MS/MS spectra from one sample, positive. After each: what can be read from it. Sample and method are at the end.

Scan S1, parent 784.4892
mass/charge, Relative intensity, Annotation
87.044, 183, C4H7O2+
89.060, 999, C4H9O2+ (*CCOCCO)
131.070, 34, 
133.086, 452, C6H13O3+ (*CCOCCOCCO)
177.112, 63, C8H17O4+ (*CCOCCOCCOCCO)
-> Likely HO-PEG17-OH, OCCOCCOCCOCCOCCOCCOCCOCCOCCOCCOCCOCCOCCOCCOCCOCCOCCO (C34H70O18, [M+NH4]+). Class: Organooxygen compounds. Retention 13.7 min.
Structure candidates for C34H70O18 [M+NH4]+, most likely first: HO-PEG17-OH, OCCOCCOCCOCCOCCOCCOCCOCCOCCOCCOCCOCCOCCOCCOCCOCCOCCO: 0.87; something else: 0.13

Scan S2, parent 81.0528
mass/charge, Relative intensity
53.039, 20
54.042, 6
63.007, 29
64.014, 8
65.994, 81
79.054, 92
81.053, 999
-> Tentative composition C5H6N+. What was isolated is the M+1 isotope of that ion. Retention 12.9 min.

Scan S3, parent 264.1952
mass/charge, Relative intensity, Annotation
58.065, 999, C3H8N+
115.075, 43, C6H11O2+ loss of C10H15N
185.036, 306, 
217.989, 127, 
233.013, 494, 
264.195, 45, precursor
-> [M+H]+ of C16H25NO2; best candidate, uncertain: Tramadol, COc1cccc(C2(O)CCCCC2CN(C)C)c1. Retention 12.5 min.
Structure candidates for C16H25NO2 [M+H]+, most likely first: Tramadol, COc1cccc(C2(O)CCCCC2CN(C)C)c1: 0.56; Desvenlafaxine, CN(C)CC(c1ccc(O)cc1)C1(O)CCCCC1: 0.04; CC1CCC(CN(C)C)C(O)(c2cccc(O)c2)C1: 0.04; something else: 0.36

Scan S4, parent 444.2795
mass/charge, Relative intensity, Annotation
73.028, 55, C3H5O2+
87.044, 183, C4H7O2+
89.060, 999, C4H9O2+
99.044, 83, C5H7O2+
101.060, 84, C5H9O2+
117.055, 36, 
127.075, 369, C7H11O2+
131.070, 39, 
133.086, 700, C6H13O3+
177.112, 111, C8H17O4+
409.242, 41, C19H37O9+ loss of H2O + NH3
-> Ion C19H42NO10+, likely [M+NH4]+ of C19H38O10; structure open. Retention 13.7 min.

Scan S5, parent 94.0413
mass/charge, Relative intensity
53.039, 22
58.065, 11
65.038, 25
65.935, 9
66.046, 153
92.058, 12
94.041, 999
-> Precursor loses CO to 66.046. Fragments with one fitting formula: 65.038 C5H5+, 58.065 C3H8N+, 53.039 C4H5+. Retention 13.0 min.

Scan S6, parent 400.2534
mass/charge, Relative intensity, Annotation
73.028, 81, C3H5O2+
87.044, 201, C4H7O2+
89.060, 999, C4H9O2+
90.012, 31, 
99.044, 111, C5H7O2+
101.060, 96, C5H9O2+
117.055, 82, C5H9O3+
127.075, 283, C7H11O2+
127.164, 34, 
133.086, 614, C6H13O3+
177.112, 141, C8H17O4+
365.161, 30, 
365.218, 56, C17H33O8+ loss of H2O + NH3
373.699, 30, 
-> Tentative composition C17H38NO9+. Retention 13.5 min.
Structure candidates for C17H34O9 [M+NH4]+, most likely first: CCOC(=O)CCOCCOCCOCCOCCOCCOCCO: 0.13; something else: 0.87

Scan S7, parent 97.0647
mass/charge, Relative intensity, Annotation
55.018, 75, C3H3O+ loss of C3H6
55.054, 41, C4H7+ loss of C2H2O
67.054, 45, C5H7+ loss of CH2O
69.034, 19, C4H5O+ loss of C2H4
69.045, 152, 
69.070, 93, C5H9+ loss of CO
79.054, 132, C6H7+ loss of H2O
84.947, 18, 
97.065, 999, precursor
-> Ion C6H9O+, likely [M+H]+ of C6H8O; structure open. Retention 13.2 min.
Structure candidates for C6H8O [M+H]+, most likely first: 2-cyclohexen-1-one, O=C1C=CCCC1: 0.25; 3-methyl-2-cyclopenten-1-one, CC1=CC(=O)CC1: 0.11; CC1=CCCC1=O: 0.06; something else: 0.58

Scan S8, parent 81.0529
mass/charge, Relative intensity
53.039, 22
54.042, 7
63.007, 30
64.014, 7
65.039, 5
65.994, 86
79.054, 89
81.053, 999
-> Tentative composition C5H6N+. What was isolated is the M+1 isotope of that ion. Retention 12.5 min.

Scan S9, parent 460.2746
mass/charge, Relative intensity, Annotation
73.028, 113, C3H5O2+
87.044, 50, C4H7O2+
89.060, 220, C4H9O2+
99.044, 999, C5H7O2+
117.055, 209, C5H9O3+
133.086, 104, C6H13O3+
161.081, 90, C7H13O4+
-> Ion C19H42NO11+, likely [M+NH4]+ of C19H38O11; structure open. Retention 12.5 min.
Structure candidates for C19H38O11 [M+NH4]+, most likely first: O=C(O)CCOCCOCCOCCOCCOCCOCCOCCOCCO: 0.30; O=C(CCOCCOCCOCCOCCOCCOCCOCCO)OCCO (in silico): 0.08; something else: 0.62

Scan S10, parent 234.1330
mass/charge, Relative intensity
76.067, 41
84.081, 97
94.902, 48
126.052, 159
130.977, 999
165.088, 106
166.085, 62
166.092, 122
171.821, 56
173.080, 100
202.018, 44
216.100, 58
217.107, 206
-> Tentative composition C10H20NO5+. Another ion of the same compound would help confirm this. Retention 12.7 min.

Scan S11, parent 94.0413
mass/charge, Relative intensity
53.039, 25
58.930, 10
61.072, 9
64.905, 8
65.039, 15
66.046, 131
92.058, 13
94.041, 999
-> Precursor loses CO to 66.046. Fragments with one fitting formula: 65.039 C5H5+, 53.039 C4H5+. Retention 13.6 min.

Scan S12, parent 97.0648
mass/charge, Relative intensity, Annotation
53.002, 10, C3HO+ loss of C3H8
55.018, 50, C3H3O+ loss of C3H6
55.054, 23, C4H7+ loss of C2H2O
67.054, 42, C5H7+ loss of CH2O
69.033, 17, C4H5O+ loss of C2H4
69.045, 71, 
69.070, 100, C5H9+ loss of CO
79.054, 133, C6H7+ loss of H2O
80.013, 7, 
94.969, 7, 
95.049, 11, 
97.065, 999, precursor
-> Ion C6H9O+, likely [M+H]+ of C6H8O; structure open. Class: Organooxygen compounds. Retention 12.5 min.
Structure candidates for C6H8O [M+H]+, most likely first: 2-cyclohexen-1-one, O=C1C=CCCC1: 0.13; something else: 0.87

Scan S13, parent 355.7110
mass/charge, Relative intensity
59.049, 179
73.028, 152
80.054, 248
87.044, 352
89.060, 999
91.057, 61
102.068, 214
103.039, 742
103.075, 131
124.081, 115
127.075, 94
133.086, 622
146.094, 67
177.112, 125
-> Fragments with one fitting formula: 103.039 C4H7O3+, 89.060 C4H9O2+, 87.044 C4H7O2+, 73.028 C3H5O2+, 59.049 C3H7O+. Possible markers: 89.060 (polyethylene glycol unit). Retention 13.5 min.

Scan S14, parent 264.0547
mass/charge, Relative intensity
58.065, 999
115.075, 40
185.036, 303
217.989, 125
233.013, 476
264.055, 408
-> Precursor loses CH5N to 233.013. Fragments with one fitting formula: 58.065 C3H8N+. Tentative formulas, best first: C9H14NO6S+ (score 0.31, explains 100%). Retention 12.5 min.

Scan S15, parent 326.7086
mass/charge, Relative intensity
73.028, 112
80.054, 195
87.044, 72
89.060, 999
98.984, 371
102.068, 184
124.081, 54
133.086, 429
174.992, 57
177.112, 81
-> Fragments with one fitting formula: 89.060 C4H9O2+, 87.044 C4H7O2+, 73.028 C3H5O2+. Possible markers: 89.060 (polyethylene glycol unit). Retention 12.7 min.

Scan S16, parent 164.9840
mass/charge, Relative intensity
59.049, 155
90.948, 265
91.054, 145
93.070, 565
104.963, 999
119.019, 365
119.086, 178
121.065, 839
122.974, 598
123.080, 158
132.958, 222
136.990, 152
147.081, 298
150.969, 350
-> Reads as iron adduct ion (FeC3H9O4+). Retention 13.8 min.

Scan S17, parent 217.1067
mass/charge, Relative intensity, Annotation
55.054, 24, 
74.071, 58, 
83.049, 44, C5H7O+ loss of C5H10O4
83.086, 32, C6H11+ loss of C4H6O5
85.065, 24, 
89.060, 93, C4H9O2+ loss of C6H8O3
101.060, 59, C5H9O2+ loss of C5H8O3
111.044, 284, C6H7O2+ loss of C4H10O3
129.055, 110, C6H9O3+ loss of C4H8O2
155.070, 770, C8H11O3+ loss of C2H6O2
173.081, 588, C8H13O4+ loss of C2H4O
199.097, 75, C10H15O4+ loss of H2O
217.106, 999, precursor
-> Tentatively Lactone G (AA-DEG), O=C1CCCCC(=O)OCCOCCO1 or a related isomer (C10H16O5, [M+H]+). Retention 13.1 min.
Structure candidates for C10H16O5 [M+H]+, most likely first: Lactone G (AA-DEG), O=C1CCCCC(=O)OCCOCCO1: 0.47; something else: 0.53

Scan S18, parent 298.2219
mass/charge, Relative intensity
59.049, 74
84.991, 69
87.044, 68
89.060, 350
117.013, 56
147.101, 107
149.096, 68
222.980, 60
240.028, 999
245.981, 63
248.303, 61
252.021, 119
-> Fragments with one fitting formula: 89.060 C4H9O2+, 87.044 C4H7O2+, 59.049 C3H7O+. Possible markers: 89.060 (polyethylene glycol unit). Retention 13.3 min.

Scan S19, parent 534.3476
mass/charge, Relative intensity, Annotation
59.049, 660, C3H7O+
87.044, 113, C4H7O2+
89.060, 999, C4H9O2+
103.075, 777, C5H11O2+ (*CCOCCOC)
133.086, 559, C6H13O3+
147.101, 225, C7H15O3+ (*CCOCCOCCOC)
177.112, 80, C8H17O4+
-> Likely COCCOCCOCCOCCOCCOCCOCCOCCOCCOCCOCCO (C23H48O12, [M+NH4]+). Class: Organooxygen compounds. Retention 13.4 min.
Structure candidates for C23H48O12 [M+NH4]+, most likely first: COCCOCCOCCOCCOCCOCCOCCOCCOCCOCCOCCO: 0.72; something else: 0.28

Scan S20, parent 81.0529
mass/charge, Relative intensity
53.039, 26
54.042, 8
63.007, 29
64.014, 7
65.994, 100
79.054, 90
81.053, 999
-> Tentative composition C5H6N+. What was isolated is the M+1 isotope of that ion. Retention 13.7 min.

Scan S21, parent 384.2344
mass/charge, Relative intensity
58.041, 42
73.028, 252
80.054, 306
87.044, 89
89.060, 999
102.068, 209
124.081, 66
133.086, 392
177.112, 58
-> Fragments with one fitting formula: 89.060 C4H9O2+, 87.044 C4H7O2+, 73.028 C3H5O2+. Possible markers: 89.060 (polyethylene glycol unit). Retention 13.7 min.

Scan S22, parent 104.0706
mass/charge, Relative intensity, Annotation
56.050, 999, C3H6N+ loss of CH4O2
57.034, 54, C3H5O+ loss of CH5NO
58.065, 116, C3H8N+ loss of CH2O2
72.044, 91, C3H6NO+ loss of CH4O
74.060, 90, C3H8NO+ loss of CH2O
86.060, 94, C4H8NO+ loss of H2O
104.071, 248, precursor
-> Ion C4H10NO2+, likely [M+H]+ of C4H9NO2; structure open. Retention 12.9 min.

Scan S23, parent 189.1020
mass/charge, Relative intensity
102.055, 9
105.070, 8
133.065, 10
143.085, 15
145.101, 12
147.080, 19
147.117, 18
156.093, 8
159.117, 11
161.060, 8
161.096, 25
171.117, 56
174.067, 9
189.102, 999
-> Tentative composition C11H13N2O+. Retention 13.0 min.

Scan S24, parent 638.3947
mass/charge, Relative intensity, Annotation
59.049, 31, 
73.028, 59, C3H5O2+
73.065, 49, C4H9O+
87.044, 999, C4H7O2+
89.060, 450, C4H9O2+
95.049, 38, 
113.060, 246, C6H9O2+
117.091, 36, 
131.070, 107, C6H11O3+
133.086, 244, C6H13O3+
157.086, 31, 
177.112, 37, 
-> Tentative composition C27H60NO15+. Retention 13.2 min.

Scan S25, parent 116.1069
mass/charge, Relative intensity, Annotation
55.054, 32, 
56.050, 451, C3H6N+ loss of C3H8O
57.070, 73, C4H9+ loss of C2H5NO
60.045, 708, C2H6NO+ loss of C4H8
70.065, 186, C4H8N+ loss of C2H6O
71.049, 234, C4H7O+ loss of C2H7N
72.081, 77, C4H10N+ loss of C2H4O
74.060, 69, C3H8NO+ loss of C3H6
74.096, 192, C4H12N+ loss of C2H2O
84.044, 999, 
88.076, 694, C4H10NO+ loss of C2H4
98.060, 70, 
99.044, 111, 
116.107, 685, precursor
-> Composition C6H14NO+; not identified further. Retention 12.7 min.

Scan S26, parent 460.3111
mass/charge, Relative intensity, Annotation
59.049, 50, C3H7O+
87.044, 119, C4H7O2+
89.060, 999, C4H9O2+
103.075, 32, 
131.070, 56, C6H11O3+
133.086, 578, C6H13O3+
177.112, 103, C8H17O4+
-> Tentatively OCCOCCOCCOCCOCCCCOCCOCCOCCOCCO or a related isomer (C20H42O10, [M+NH4]+). Class: Organooxygen compounds. Retention 13.5 min.
Structure candidates for C20H42O10 [M+NH4]+, most likely first: OCCOCCOCCOCCOCCCCOCCOCCOCCOCCO: 0.33; PEG-10EO, CCOCCOCCOCCOCCOCCOCCOCCOCCOCCO: 0.08; something else: 0.59

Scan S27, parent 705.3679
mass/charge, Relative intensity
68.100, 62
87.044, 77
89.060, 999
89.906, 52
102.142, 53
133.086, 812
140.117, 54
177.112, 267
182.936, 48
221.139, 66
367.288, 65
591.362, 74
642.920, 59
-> Fragments with one fitting formula: 89.060 C4H9O2+, 87.044 C4H7O2+. Possible markers: 89.060 (polyethylene glycol unit). Retention 12.5 min.

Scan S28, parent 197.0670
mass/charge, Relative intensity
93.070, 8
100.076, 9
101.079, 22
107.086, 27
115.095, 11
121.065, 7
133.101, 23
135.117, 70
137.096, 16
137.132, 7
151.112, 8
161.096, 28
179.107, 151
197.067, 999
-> Unassigned. Retention 12.9 min.

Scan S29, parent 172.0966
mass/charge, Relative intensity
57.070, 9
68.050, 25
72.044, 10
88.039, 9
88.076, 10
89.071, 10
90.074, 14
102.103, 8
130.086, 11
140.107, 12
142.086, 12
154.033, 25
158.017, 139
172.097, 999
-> Tentative composition C8H14NO3+. A better scan would help confirm this. Retention 13.6 min.

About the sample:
Instrument: Q Exactive HF
Preparation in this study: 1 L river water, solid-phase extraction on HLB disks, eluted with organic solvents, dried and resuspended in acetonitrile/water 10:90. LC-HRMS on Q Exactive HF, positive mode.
Setting: river, Luxembourg monitoring
Method: LC-HRMS Q Exactive HF, positive mode
Material: river surface water
Extract: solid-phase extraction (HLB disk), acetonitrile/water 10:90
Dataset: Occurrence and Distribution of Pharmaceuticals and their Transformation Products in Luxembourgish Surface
